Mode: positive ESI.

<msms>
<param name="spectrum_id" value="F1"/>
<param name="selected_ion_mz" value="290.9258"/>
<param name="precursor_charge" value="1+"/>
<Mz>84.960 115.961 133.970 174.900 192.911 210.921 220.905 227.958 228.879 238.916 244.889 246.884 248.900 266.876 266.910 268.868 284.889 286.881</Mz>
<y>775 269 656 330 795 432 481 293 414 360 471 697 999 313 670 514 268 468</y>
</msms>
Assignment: Reads as inorganic or metal-containing ion. Confidence 0.80. Eluted at 7.9 min.

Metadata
Listed for the study as a whole: Homo sapiens, environmental samples
MS platform: Orbitrap (Q-Exactive)
Study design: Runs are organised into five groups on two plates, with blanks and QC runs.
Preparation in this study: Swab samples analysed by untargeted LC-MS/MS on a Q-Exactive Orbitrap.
Sample metadata: material: swab
